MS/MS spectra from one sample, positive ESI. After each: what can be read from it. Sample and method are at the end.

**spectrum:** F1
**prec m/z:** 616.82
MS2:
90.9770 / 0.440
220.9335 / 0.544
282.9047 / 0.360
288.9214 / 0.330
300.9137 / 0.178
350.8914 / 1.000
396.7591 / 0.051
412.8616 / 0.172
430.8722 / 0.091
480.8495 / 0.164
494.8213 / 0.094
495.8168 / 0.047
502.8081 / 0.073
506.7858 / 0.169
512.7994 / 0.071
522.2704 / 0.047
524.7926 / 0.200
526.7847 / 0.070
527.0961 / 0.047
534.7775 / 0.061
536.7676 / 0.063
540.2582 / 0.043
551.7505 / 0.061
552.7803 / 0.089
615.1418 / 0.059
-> Reads as inorganic or metal-containing ion. Confidence 0.80. Elutes at 5.7 min.

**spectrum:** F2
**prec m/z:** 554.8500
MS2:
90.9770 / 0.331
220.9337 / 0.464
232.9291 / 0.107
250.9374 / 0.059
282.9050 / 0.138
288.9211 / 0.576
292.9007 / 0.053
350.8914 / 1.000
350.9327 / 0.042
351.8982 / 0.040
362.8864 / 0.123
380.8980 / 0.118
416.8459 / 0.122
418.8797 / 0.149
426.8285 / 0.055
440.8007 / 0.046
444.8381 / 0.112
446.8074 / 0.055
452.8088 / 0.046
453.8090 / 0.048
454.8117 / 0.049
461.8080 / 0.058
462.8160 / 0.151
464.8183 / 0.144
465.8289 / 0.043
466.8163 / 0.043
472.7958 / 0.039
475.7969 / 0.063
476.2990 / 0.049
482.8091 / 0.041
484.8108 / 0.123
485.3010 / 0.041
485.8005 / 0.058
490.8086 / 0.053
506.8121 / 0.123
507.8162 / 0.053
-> Reads as inorganic or metal-containing ion. Confidence 0.80. Elutes at 5.5 min.

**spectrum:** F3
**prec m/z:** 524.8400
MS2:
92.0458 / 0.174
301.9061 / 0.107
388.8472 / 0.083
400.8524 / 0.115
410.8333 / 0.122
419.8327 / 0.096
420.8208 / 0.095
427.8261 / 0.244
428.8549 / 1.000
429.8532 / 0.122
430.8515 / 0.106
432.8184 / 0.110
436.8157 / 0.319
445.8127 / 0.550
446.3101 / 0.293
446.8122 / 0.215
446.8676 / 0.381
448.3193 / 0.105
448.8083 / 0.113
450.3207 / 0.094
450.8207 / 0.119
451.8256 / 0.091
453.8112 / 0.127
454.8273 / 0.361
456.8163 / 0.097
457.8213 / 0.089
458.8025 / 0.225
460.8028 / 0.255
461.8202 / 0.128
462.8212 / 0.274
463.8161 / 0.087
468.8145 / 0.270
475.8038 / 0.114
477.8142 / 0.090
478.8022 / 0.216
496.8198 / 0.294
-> Reads as inorganic or metal-containing ion. Confidence 0.65. Elutes at 5.2 min.

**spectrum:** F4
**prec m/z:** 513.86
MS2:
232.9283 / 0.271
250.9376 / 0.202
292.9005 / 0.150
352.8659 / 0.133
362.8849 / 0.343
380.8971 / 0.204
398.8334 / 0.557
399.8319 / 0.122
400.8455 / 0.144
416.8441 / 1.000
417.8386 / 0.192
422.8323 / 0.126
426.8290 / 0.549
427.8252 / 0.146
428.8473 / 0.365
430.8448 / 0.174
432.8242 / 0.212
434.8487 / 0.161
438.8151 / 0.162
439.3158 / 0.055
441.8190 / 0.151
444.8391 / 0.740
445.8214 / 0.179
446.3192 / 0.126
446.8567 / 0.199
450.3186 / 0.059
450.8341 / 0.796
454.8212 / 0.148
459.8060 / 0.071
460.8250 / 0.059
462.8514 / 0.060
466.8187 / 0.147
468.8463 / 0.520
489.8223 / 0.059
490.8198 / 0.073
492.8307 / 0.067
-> Reads as inorganic or metal-containing ion. Confidence 0.80. Elutes at 5.4 min.

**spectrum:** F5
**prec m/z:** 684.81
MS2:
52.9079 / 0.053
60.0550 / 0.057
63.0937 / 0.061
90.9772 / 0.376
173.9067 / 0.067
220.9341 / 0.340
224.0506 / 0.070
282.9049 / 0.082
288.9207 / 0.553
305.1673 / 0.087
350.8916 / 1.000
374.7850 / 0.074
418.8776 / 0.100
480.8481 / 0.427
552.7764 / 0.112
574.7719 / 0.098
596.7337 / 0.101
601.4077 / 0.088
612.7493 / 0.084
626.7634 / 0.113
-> Reads as inorganic or metal-containing ion. Confidence 0.80. Elutes at 5.4 min.

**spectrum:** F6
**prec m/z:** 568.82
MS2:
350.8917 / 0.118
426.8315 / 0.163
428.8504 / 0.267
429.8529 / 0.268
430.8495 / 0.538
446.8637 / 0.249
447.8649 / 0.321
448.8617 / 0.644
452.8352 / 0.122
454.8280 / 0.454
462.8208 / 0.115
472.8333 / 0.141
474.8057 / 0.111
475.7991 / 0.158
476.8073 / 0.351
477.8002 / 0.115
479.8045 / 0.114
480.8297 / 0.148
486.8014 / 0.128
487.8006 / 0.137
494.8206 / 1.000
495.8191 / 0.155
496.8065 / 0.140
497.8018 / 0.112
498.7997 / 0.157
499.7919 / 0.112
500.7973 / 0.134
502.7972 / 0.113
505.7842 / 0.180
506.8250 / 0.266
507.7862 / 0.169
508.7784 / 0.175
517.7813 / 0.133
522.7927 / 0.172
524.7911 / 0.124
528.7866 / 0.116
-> Reads as inorganic or metal-containing ion. Confidence 0.80. Elutes at 5.6 min.

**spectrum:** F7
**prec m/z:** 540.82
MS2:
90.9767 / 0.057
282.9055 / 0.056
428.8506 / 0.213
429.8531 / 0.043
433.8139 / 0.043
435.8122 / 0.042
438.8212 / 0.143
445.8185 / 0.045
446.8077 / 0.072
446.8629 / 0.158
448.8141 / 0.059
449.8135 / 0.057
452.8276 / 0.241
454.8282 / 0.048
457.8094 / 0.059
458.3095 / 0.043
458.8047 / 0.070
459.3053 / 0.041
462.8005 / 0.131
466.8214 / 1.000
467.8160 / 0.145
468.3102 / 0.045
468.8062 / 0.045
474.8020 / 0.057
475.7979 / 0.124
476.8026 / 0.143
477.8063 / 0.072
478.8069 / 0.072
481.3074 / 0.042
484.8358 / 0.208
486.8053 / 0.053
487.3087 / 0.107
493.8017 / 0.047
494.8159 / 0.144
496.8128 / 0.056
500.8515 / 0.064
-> Reads as inorganic or metal-containing ion. Confidence 0.80. Elutes at 5.4 min.

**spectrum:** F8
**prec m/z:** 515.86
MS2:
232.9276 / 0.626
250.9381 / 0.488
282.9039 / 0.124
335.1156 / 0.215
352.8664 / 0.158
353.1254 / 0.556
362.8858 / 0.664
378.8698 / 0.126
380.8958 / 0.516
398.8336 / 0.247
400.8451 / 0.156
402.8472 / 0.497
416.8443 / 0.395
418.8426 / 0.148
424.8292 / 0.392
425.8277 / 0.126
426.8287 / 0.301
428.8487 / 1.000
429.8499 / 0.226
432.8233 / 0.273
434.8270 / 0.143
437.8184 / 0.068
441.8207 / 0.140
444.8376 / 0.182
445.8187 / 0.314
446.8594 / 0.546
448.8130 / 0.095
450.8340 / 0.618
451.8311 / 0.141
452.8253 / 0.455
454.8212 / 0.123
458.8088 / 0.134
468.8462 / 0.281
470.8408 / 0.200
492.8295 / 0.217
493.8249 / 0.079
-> Reads as inorganic or metal-containing ion. Confidence 0.80. Elutes at 5.5 min.

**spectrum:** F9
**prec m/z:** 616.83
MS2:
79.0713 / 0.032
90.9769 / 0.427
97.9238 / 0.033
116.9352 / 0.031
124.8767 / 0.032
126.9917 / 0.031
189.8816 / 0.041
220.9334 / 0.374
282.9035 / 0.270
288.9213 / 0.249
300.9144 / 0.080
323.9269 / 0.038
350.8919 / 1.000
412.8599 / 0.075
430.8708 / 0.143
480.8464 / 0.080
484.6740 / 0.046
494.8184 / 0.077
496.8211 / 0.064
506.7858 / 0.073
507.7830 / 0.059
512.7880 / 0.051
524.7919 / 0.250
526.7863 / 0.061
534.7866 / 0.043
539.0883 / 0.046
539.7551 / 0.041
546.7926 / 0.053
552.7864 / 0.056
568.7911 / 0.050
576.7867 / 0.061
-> Reads as inorganic or metal-containing ion. Confidence 0.80. Elutes at 5.4 min.

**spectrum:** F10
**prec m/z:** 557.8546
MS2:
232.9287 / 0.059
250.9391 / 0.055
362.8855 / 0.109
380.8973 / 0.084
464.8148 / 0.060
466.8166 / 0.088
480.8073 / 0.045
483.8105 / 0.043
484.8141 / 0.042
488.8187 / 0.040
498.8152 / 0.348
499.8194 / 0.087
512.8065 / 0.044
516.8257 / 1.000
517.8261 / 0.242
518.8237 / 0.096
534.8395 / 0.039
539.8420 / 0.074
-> Reads as inorganic or metal-containing ion. Confidence 0.80. Elutes at 5.4 min.

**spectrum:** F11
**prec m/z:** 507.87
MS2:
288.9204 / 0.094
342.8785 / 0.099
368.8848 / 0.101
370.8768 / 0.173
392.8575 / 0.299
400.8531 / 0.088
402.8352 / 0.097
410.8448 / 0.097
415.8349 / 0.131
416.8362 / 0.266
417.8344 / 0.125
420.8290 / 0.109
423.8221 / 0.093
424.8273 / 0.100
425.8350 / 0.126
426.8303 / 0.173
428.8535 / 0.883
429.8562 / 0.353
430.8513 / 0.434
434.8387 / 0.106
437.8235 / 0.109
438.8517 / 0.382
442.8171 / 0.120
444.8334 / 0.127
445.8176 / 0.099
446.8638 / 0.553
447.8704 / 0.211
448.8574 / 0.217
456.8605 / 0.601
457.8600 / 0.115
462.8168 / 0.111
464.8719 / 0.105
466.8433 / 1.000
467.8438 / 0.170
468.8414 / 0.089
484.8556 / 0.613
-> Reads as inorganic or metal-containing ion. Confidence 0.80. Elutes at 5.2 min.

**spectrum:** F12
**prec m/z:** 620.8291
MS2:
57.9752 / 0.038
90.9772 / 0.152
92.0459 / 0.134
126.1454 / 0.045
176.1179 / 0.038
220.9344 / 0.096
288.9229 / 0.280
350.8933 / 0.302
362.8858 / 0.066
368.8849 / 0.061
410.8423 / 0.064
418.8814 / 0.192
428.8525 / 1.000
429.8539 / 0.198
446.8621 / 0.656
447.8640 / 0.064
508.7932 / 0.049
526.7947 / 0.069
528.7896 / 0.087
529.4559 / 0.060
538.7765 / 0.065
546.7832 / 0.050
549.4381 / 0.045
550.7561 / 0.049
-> Reads as inorganic or metal-containing ion. Confidence 0.80. Elutes at 5.4 min.

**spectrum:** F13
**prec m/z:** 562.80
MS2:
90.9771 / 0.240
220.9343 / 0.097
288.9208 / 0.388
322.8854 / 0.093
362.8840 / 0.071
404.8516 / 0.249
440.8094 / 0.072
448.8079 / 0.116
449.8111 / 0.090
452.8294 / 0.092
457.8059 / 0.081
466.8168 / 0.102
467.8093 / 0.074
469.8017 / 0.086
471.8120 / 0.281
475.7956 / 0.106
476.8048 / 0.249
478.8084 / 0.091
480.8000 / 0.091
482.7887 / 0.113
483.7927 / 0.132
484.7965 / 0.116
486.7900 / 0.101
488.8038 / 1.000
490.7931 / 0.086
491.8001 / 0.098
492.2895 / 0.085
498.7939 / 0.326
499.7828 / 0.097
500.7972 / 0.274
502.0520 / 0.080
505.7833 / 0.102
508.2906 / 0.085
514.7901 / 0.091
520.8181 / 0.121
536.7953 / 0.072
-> Reads as inorganic or metal-containing ion. Confidence 0.65. Elutes at 5.5 min.

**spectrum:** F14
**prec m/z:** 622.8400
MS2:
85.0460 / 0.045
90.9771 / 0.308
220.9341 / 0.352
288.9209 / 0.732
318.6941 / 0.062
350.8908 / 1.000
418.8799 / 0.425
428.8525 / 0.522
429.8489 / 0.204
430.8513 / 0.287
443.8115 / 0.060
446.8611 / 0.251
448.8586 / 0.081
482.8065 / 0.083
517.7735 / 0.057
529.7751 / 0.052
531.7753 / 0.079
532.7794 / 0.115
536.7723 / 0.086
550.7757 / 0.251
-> Reads as inorganic or metal-containing ion. Confidence 0.80. Elutes at 5.6 min.

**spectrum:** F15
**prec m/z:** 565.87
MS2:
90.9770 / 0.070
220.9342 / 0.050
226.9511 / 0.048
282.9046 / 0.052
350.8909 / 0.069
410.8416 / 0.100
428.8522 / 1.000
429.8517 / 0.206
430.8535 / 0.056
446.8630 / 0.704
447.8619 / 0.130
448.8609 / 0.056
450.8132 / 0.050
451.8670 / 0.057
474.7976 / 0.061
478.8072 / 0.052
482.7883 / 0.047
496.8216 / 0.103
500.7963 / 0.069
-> Reads as inorganic or metal-containing ion. Confidence 0.80. Elutes at 5.5 min.

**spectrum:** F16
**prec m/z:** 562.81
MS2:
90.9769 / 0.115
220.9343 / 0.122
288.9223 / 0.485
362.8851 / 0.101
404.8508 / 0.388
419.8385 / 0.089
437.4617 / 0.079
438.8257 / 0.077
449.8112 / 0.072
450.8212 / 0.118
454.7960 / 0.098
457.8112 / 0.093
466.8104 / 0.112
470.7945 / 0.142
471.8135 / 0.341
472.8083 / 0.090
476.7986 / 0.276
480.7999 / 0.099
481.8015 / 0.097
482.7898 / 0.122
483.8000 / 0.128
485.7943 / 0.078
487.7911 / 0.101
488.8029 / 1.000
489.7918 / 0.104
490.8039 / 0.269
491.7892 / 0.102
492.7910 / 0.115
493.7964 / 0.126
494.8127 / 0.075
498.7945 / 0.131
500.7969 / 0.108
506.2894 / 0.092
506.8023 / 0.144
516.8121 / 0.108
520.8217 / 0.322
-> Reads as inorganic or metal-containing ion. Confidence 0.65. Elutes at 5.6 min.

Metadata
Source: Nostoc punctiforme
Instrument: Q Exactive
Preparation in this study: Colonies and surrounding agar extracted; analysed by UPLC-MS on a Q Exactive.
Sample metadata: strain: ATCC 29133 (PCC 73102); genotype: pks2 knockout; extract: colony and surrounding agar
Project: Nostoc punctiforme ATCC 29133
MassIVE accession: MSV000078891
